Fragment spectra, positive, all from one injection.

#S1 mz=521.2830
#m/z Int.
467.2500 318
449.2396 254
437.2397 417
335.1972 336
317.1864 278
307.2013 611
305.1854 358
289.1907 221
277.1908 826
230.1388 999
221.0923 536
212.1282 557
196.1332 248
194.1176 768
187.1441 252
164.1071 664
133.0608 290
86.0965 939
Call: Ion C22H41N4O10+, likely [M+H]+ of C22H40N4O10; structure open. Likely class: Carboxylic acids and derivatives. (p = 0.89). RT 40 s.
Assigned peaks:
m/z 467.2500 C22H35N4O7+ (3 H2O lost)
m/z 307.2013 C17H27N2O3+
m/z 277.1908 C16H25N2O2+
m/z 230.1388 C11H20NO4+
m/z 221.0923 C11H13N2O3+
m/z 212.1282 C11H18NO3+
m/z 196.1332 C11H18NO2+
m/z 194.1176 C11H16NO2+
m/z 187.1441 C9H19N2O2+
m/z 164.1071 C10H14NO+
m/z 133.0608 C4H9N2O3+
m/z 86.0965 C5H12N+

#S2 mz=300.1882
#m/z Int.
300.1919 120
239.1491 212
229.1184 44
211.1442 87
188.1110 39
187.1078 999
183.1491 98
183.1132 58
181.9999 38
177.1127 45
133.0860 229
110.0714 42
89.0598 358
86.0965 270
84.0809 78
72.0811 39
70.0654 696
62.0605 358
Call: By mass alone: 89.0598 C4H9O2+, 86.0965 C5H12N+, 84.0809 C5H10N+, 70.0654 C4H8N+, 62.0605 C2H8NO+. No formula scored well. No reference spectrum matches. RT 36 s.

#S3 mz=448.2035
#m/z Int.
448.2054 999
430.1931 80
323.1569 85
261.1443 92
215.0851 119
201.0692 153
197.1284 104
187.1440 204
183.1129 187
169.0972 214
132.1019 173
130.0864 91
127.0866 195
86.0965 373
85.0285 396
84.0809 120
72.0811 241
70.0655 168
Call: Mass differences fit H2O to 430.1931. By mass alone: 169.0972 C8H13N2O2+, 132.1019 C6H14NO2+, 130.0864 C6H12NO2+, 127.0866 C6H11N2O+, 86.0965 C5H12N+, 85.0285 C4H5O2+, 84.0809 C5H10N+, 72.0811 C4H10N+, 70.0655 C4H8N+. Tentative formulas, best first: C17H30N5O9+ (score 0.42, explains 100%). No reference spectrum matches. RT 37 s.

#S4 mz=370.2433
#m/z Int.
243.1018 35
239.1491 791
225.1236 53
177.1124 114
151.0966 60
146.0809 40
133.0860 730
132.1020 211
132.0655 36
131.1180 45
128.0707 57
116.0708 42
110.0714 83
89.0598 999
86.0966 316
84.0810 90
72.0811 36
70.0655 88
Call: Tentative formulas, best first: C16H36NO8+ (score 0.58, explains 82%). If C16H36NO8+: fragments: 239.1491 C10H23O6+, 177.1124 C8H17O4+, 151.0966 C6H15O4+, 89.0598 C4H9O2+. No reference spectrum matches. RT 38 s.

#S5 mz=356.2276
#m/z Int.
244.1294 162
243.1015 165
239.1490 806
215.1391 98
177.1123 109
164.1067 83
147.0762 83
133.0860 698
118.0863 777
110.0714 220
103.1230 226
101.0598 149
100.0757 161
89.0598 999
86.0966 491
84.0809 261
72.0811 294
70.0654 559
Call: Tentative composition C15H34NO8+. The call may need more than this one scan. (p = 0.68). RT 37 s.
Assigned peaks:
m/z 239.1490 C10H23O6+
m/z 177.1123 C8H17O4+
m/z 164.1067 C10H14NO+
m/z 101.0598 C5H9O2+
m/z 89.0598 C4H9O2+

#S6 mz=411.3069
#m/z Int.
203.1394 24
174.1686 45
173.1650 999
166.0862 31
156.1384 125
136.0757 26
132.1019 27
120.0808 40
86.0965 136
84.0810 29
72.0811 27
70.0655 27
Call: By mass alone: 173.1650 C9H21N2O+, 156.1384 C9H18NO+, 86.0965 C5H12N+. Tentative formulas, best first: C20H39N6O3+ (score 0.15, explains 92%). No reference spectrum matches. RT 35 s.

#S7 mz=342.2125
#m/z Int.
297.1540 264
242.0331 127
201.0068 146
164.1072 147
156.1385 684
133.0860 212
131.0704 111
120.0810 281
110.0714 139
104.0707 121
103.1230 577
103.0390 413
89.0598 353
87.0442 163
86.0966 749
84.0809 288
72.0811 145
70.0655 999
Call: Tentative composition C14H32NO8+. (p = 0.74). RT 39 s.
Assigned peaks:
m/z 297.1540 C12H25O8+ (C2H7N lost)
m/z 164.1072 C10H14NO+
m/z 156.1385 C9H18NO+
m/z 131.0704 C6H11O3+
m/z 103.0390 C4H7O3+
m/z 89.0598 C4H9O2+
m/z 87.0442 C4H7O2+

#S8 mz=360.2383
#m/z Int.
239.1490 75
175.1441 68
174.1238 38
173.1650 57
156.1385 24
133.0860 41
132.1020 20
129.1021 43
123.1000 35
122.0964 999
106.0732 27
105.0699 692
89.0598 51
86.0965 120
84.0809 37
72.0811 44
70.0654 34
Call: Tentative composition C18H34NO6+. (p = 0.78). RT 41 s.
Assigned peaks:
m/z 239.1490 C10H23O6+
m/z 105.0699 C8H9+
m/z 89.0598 C4H9O2+

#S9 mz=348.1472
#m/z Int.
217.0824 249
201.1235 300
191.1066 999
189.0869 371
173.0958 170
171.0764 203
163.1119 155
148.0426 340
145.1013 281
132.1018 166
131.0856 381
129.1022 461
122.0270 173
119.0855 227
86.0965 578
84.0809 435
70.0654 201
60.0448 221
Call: By mass alone: 163.1119 C11H15O+, 145.1013 C11H13+, 131.0856 C10H11+, 129.1022 C6H13N2O+, 119.0855 C9H11+, 86.0965 C5H12N+, 84.0809 C5H10N+, 70.0654 C4H8N+, 60.0448 C2H6NO+. No formula scored well. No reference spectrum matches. RT 40 s.

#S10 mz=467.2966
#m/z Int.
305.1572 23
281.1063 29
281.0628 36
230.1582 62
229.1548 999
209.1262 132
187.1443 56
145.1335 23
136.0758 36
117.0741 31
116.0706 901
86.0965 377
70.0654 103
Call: By mass alone: 116.0706 C5H10NO2+, 86.0965 C5H12N+, 70.0654 C4H8N+. No formula scored well. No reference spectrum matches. RT 36 s.

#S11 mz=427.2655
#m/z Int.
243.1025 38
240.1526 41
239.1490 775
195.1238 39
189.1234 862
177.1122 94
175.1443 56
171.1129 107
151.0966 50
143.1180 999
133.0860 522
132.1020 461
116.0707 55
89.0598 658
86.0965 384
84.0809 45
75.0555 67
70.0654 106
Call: By mass alone: 171.1129 C8H15N2O2+, 143.1180 C7H15N2O+, 132.1020 C6H14NO2+, 116.0707 C5H10NO2+, 89.0598 C4H9O2+, 86.0965 C5H12N+, 75.0555 C2H7N2O+, 70.0654 C4H8N+. Tentative formulas, best first: C19H35N6O5+ (score 0.12, explains 95%). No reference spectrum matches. RT 36 s.

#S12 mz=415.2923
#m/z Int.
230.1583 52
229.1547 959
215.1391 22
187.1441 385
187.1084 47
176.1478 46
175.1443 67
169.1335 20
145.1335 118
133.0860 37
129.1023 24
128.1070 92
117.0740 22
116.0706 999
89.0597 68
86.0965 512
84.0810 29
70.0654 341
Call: By mass alone: 145.1335 C7H17N2O+, 128.1070 C7H14NO+, 116.0706 C5H10NO2+, 89.0597 C4H9O2+, 86.0965 C5H12N+, 70.0654 C4H8N+. No formula scored well. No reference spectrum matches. RT 35 s.

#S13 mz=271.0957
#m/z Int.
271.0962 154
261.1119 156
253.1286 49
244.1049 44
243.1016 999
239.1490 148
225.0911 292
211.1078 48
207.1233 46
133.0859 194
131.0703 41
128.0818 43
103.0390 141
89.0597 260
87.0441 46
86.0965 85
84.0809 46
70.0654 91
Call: Mass differences fit CO to 243.1016, CH2O2 to 225.0911. Tentative formulas, best first: C16H15O4+ (score 0.88, explains 53%). Top candidate: [M+H]+ of C16H14O4. If C16H15O4+: peaks explained: 243.1016 C15H15O3+, 225.0911 C15H13O2+, 103.0390 C4H7O3+, 87.0441 C4H7O2+. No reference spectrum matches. RT 42 s.

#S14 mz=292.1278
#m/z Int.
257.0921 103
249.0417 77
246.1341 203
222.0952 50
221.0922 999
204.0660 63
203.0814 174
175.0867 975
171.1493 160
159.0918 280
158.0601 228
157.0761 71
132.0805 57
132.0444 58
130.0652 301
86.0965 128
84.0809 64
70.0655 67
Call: Reads as calcium adduct ion (CaC8H25N2O5Na+). (p = 0.53). RT 37 s.

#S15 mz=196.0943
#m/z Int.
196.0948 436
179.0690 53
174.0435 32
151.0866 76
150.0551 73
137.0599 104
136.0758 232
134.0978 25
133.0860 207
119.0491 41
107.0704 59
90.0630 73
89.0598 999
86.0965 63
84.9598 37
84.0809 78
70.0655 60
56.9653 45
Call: Ion C8H15NNaO3+, likely [M+Na]+ of C8H15NO3; structure open. This ion alone may not settle the call. (p = 0.83). RT 41 s.
Assigned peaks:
m/z 196.0948 C8H15NNaO3+ (precursor)
m/z 137.0599 C8H9O2+ (H6NNaO lost)
m/z 136.0758 C8H10NO+ (H5NaO2 lost)
m/z 119.0491 C8H7O+ (H8NNaO2 lost)
m/z 107.0704 C4H11O3+ (C4H4NNa lost)
m/z 89.0598 C4H9O2+
m/z 86.0965 C5H12N+
m/z 84.0809 C5H10N+
m/z 70.0655 C4H8N+

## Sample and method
Organism: Homo sapiens
Instrument: Q Exactive
Study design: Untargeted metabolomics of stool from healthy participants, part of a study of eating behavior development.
Method: C18 RP-UHPLC, Q Exactive, positive mode
Material: stool
Clinical group: healthy
Extract: ethanol-water (9:1)
Data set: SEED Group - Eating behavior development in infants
Keywords: Metabolomics
